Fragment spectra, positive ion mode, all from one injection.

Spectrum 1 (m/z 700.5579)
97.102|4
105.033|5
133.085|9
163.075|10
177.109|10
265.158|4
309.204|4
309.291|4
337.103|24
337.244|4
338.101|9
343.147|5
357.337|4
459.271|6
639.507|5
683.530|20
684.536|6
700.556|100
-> Best ion formula, uncertain: C36H78NO11+. Observed at 7.9 min.

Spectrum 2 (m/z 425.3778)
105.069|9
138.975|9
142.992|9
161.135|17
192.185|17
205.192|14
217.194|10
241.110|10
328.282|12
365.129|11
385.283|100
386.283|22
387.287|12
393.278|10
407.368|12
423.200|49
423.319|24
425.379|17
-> The ion is C30H49O+. A better scan would help confirm this. Some main peaks are unassigned, so the spectrum may be mixed. Observed at 8.2 min.

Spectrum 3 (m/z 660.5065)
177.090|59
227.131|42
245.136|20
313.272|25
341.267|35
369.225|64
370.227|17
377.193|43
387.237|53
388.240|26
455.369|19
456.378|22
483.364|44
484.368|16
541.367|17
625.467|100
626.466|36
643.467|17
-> Best ion formula, uncertain: C36H70NO9+. A better scan would help confirm this. Estimated probability 0.88. Observed at 8.3 min.
Assigned peaks: m/z 643.467 C36H67O9+ (NH3 lost); m/z 626.466 C35H64NO8+ (CH6O lost); m/z 625.467 C36H65O8+ (H2O + NH3 lost); m/z 483.364 C28H51O6+; m/z 455.369 C27H51O5+; m/z 387.237 C20H35O7+; m/z 341.267 C20H37O4+; m/z 313.272 C19H37O3+; m/z 245.136 C12H21O5+; m/z 177.090 C11H13O2+

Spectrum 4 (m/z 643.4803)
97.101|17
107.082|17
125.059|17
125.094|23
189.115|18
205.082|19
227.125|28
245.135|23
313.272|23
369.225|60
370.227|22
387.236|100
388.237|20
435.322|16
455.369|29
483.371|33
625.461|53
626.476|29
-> Best ion formula, uncertain: C36H67O9+. Observed at 8.3 min.
Assigned peaks: m/z 625.461 C36H65O8+ (H2O lost); m/z 483.371 C28H51O6+; m/z 455.369 C27H51O5+; m/z 387.236 C20H35O7+; m/z 369.225 C20H33O6+; m/z 313.272 C19H37O3+; m/z 245.135 C12H21O5+; m/z 227.125 C12H19O4+; m/z 125.094 C8H13O+; m/z 125.059 C7H9O2+; m/z 97.101 C7H13+

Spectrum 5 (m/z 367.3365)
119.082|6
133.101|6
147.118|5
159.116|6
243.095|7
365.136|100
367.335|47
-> Best ion formula, uncertain: C27H43+. A better scan would help confirm this. Some main peaks are unassigned, so the spectrum may be mixed. Observed at 8.0 min.

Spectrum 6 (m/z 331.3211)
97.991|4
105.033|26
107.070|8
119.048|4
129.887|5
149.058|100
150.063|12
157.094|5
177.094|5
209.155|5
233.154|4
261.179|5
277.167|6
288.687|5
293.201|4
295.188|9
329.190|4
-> Best ion formula, uncertain: C20H43O3+. A better scan would help confirm this. Observed at 8.1 min.

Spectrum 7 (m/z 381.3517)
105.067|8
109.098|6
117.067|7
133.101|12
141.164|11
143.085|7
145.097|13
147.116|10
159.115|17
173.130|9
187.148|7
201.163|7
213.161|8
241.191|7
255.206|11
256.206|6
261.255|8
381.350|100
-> Best ion formula, uncertain: C28H45+. Estimated probability 0.63. Observed at 8.2 min.
Assigned peaks: m/z 381.350 C28H45+ precursor; m/z 261.255 C19H33+; m/z 241.191 C18H25+; m/z 213.161 C16H21+; m/z 201.163 C15H21+; m/z 187.148 C14H19+; m/z 173.130 C13H17+; m/z 159.115 C12H15+; m/z 147.116 C11H15+; m/z 143.085 C11H11+; m/z 141.164 C10H21+; m/z 133.101 C10H13+; m/z 105.067 C8H9+
Chance of each structure for C28H44 [M+H]+: CC(C)C(C)C=CC(C)C1CCC2C3=CCC4CC=CCC4(C)C3CCC21C (0.14); CC(C)C(C)C=CC(C)C1CCC2C3=CCC4=CCCCC4(C)C3CCC21C (0.04); not listed (0.82)

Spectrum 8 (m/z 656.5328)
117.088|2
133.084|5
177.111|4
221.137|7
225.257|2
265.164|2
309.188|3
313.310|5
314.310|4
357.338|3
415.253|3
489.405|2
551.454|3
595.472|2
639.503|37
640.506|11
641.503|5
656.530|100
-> Likely formula C34H70O10 ([M+NH4]+, ion C34H74NO10+). Estimated probability 0.79. Observed at 7.9 min.
Assigned peaks: m/z 656.530 C34H74NO10+ precursor; m/z 639.503 C34H71O10+ (NH3 lost); m/z 595.472 C32H67O9+ (C2H7NO lost); m/z 551.454 C30H63O8+; m/z 415.253 C18H39O10+; m/z 313.310 C20H41O2+; m/z 309.188 C14H29O7+; m/z 265.164 C12H25O6+; m/z 225.257 C16H33+
Chance of each structure for C34H70O10 [M+NH4]+: CCCCCCCCCCCCCCCCOCCOCCOCCOCCOCCOCCOCCOCCOCCO (0.51); not listed (0.49)

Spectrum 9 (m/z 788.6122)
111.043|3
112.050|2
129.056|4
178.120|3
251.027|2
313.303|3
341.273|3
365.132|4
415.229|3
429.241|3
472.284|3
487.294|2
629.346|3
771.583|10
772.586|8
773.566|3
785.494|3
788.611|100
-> Best ion formula, uncertain: C40H86NO13+. A better scan would help confirm this. Observed at 7.8 min.

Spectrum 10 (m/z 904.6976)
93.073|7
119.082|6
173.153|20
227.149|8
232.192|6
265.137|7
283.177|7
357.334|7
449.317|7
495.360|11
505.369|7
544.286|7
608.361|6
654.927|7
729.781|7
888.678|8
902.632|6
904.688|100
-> Best ion formula, uncertain: C46H98NO15+. Another ion of the same compound would help confirm this. Estimated probability 0.68. Observed at 7.9 min.
Assigned peaks: m/z 904.688 C46H98NO15+ precursor; m/z 449.317 C34H41+; m/z 357.334 C22H45O3+; m/z 232.192 C12H26NO3+; m/z 173.153 C10H21O2+

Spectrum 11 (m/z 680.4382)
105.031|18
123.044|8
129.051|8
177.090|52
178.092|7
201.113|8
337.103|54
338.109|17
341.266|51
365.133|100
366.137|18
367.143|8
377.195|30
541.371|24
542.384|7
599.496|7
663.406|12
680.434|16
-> Likely formula C37H58O10 ([M+NH4]+, ion C37H62NO10+). Estimated probability 0.81. Observed at 8.3 min.
Assigned peaks: m/z 680.434 C37H62NO10+ precursor; m/z 663.406 C37H59O10+ (NH3 lost); m/z 541.371 C30H53O8+; m/z 377.195 C21H29O6+; m/z 341.266 C20H37O4+; m/z 177.090 C11H13O2+; m/z 123.044 C7H7O2+; m/z 105.031 C7H5O+

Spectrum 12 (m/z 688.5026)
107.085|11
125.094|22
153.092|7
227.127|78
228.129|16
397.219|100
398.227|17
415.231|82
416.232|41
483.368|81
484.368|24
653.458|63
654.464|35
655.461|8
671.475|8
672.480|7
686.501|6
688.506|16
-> The ion is C37H70NO10+. Estimated probability 0.96. Observed at 8.3 min.
Assigned peaks: m/z 671.475 C37H67O10+ (NH3 lost); m/z 653.458 C37H65O9+ (H2O + NH3 lost); m/z 483.368 C28H51O6+; m/z 415.231 C21H35O8+; m/z 227.127 C12H19O4+; m/z 153.092 C9H13O2+; m/z 125.094 C8H13O+; m/z 107.085 C8H11+

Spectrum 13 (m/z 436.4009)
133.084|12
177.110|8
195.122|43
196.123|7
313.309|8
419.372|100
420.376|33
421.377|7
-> [M+NH4]+ of C24H50O5; a weak lead is 2-[2-[2-(2-hexadecoxyethoxy)ethoxy]ethoxy]ethanol, CCCCCCCCCCCCCCCCOCCOCCOCCOCCO or something close to it. Class: Organooxygen compounds. Estimated probability 0.53. Observed at 8.0 min.
Assigned peaks: m/z 419.372 C24H51O5+ (NH3 lost); m/z 195.122 C8H19O5+
Chance of each structure for C24H50O5 [M+NH4]+: 2-[2-[2-(2-hexadecoxyethoxy)ethoxy]ethoxy]ethanol, CCCCCCCCCCCCCCCCOCCOCCOCCOCCO (0.53); not listed (0.47)

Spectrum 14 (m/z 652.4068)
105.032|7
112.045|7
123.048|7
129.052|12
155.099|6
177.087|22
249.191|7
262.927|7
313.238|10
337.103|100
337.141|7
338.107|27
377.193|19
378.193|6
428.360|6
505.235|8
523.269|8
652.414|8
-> Likely formula C35H54O10 ([M+NH4]+, ion C35H58NO10+). Class: Benzene and substituted derivatives. A better scan would help confirm this. Estimated probability 0.88. Observed at 8.0 min.
Assigned peaks: m/z 378.193 C20H28NO6+; m/z 377.193 C21H29O6+; m/z 337.141 C21H21O4+; m/z 337.103 C20H17O5+; m/z 129.052 C6H9O3+; m/z 105.032 C7H5O+

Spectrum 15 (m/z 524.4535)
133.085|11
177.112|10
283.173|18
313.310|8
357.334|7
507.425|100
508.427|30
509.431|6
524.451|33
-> [M+NH4]+ of C28H58O7; a weak lead is CCCCCCCCCCCCCCCCOCCOCCOCCOCCOCCOCCO or something close to it. Estimated probability 0.52. Observed at 8.0 min.
Assigned peaks: m/z 524.451 C28H62NO7+ precursor; m/z 507.425 C28H59O7+ (NH3 lost); m/z 283.173 C12H27O7+
Chance of each structure for C28H58O7 [M+NH4]+: CCCCCCCCCCCCCCCCOCCOCCOCCOCCOCCOCCO (0.52); not listed (0.48)

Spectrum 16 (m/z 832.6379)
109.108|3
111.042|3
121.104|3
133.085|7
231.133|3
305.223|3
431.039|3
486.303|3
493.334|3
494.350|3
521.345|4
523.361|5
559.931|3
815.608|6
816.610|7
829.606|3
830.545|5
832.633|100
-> The ion is C42H90NO14+. A better scan would help confirm this. Observed at 7.8 min.

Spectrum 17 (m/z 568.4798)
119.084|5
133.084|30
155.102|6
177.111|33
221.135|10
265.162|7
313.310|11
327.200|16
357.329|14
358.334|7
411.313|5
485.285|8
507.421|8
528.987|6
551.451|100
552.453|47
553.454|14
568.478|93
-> [M+NH4]+ of C30H62O8; a weak lead is CCCCCCCCCCCCCCCCOCCOCCOCCOCCOCCOCCOCCO or something close to it. Class: Organooxygen compounds. Estimated probability 0.52. Observed at 8.0 min.
Assigned peaks: m/z 568.478 C30H66NO8+ precursor; m/z 551.451 C30H63O8+ (NH3 lost); m/z 507.421 C28H59O7+ (C2H7NO lost); m/z 327.200 C14H31O8+; m/z 265.162 C12H25O6+; m/z 221.135 C10H21O5+; m/z 119.084 C9H11+
Chance of each structure for C30H62O8 [M+NH4]+: CCCCCCCCCCCCCCCCOCCOCCOCCOCCOCCOCCOCCO (0.52); CCCCCCCCC(CCCCCC)COCCOCCOCCOCCOCCOCCOCCO (0.04); not listed (0.44)

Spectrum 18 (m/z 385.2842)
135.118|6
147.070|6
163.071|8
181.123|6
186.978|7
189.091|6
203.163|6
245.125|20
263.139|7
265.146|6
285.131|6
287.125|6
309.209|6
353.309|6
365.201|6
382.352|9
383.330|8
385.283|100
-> The ion is C29H37+. May be an in-source fragment. Observed at 8.2 min.

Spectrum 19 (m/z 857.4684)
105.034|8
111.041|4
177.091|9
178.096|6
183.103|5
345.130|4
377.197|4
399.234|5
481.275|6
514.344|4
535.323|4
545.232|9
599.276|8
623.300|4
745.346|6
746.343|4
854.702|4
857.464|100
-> Best ion formula, uncertain: C45H70NaO14+. Another ion of the same compound would help confirm this. Estimated probability 0.71. Observed at 8.3 min.
Assigned peaks: m/z 857.464 C45H70NaO14+ precursor; m/z 377.197 C21H29O6+; m/z 183.103 C10H15O3+; m/z 177.091 C11H13O2+; m/z 111.041 C4H8NaO2+; m/z 105.034 C7H5O+

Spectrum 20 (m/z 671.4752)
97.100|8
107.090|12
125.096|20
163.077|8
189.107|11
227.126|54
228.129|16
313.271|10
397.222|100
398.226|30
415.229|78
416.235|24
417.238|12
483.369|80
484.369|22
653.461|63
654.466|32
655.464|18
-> Best ion formula, uncertain: C37H67O10+. Observed at 8.3 min.
Assigned peaks: m/z 653.461 C37H65O9+ (H2O lost); m/z 483.369 C28H51O6+; m/z 415.229 C21H35O8+; m/z 397.222 C21H33O7+; m/z 313.271 C19H37O3+; m/z 227.126 C12H19O4+; m/z 125.096 C8H13O+; m/z 97.100 C7H13+

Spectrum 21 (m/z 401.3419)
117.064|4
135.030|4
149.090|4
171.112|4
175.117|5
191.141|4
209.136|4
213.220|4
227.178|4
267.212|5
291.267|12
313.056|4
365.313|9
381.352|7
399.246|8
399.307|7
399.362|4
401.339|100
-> Best ion formula, uncertain: C27H45O2+. Observed at 8.2 min.

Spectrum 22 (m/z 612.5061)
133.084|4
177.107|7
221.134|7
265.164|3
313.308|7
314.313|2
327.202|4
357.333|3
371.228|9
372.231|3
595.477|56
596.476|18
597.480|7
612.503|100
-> Best ion formula, uncertain: C32H70NO9+. Estimated probability 0.80. Observed at 7.9 min.
Assigned peaks: m/z 612.503 C32H70NO9+ precursor; m/z 596.476 C31H66NO9+ (CH4 lost); m/z 595.477 C32H67O9+ (NH3 lost); m/z 371.228 C16H35O9+; m/z 313.308 C20H41O2+; m/z 265.164 C12H25O6+; m/z 221.134 C10H21O5+

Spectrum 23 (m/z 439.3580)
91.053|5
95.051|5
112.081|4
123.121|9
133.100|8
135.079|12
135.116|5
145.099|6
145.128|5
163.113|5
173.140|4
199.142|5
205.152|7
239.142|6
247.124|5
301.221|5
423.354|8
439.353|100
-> Best ion formula, uncertain: C30H47O2+. Observed at 8.3 min.

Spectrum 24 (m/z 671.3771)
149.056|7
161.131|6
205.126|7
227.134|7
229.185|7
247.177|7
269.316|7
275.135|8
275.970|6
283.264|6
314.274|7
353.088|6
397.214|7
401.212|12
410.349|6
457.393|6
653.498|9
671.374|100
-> Likely formula C36H56O10 ([M+Na]+, ion C36H56NaO10+). Another ion of the same compound would help confirm this. Estimated probability 0.75. Observed at 8.1 min.
Assigned peaks: m/z 671.374 C36H56NaO10+ precursor; m/z 397.214 C19H34NaO7+; m/z 283.264 C18H35O2+; m/z 269.316 C19H41+; m/z 161.131 C12H17+; m/z 149.056 C7H10NaO2+

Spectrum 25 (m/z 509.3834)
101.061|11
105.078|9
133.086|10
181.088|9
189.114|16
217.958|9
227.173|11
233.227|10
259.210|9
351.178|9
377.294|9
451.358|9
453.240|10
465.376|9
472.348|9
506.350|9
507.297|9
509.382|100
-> Best ion formula, uncertain: C30H53O6+. A better scan would help confirm this. Observed at 7.9 min.

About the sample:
Organism or sample type: Homo sapiens
Mass spectrometer: maXis
Sample: material: skin swab
Study: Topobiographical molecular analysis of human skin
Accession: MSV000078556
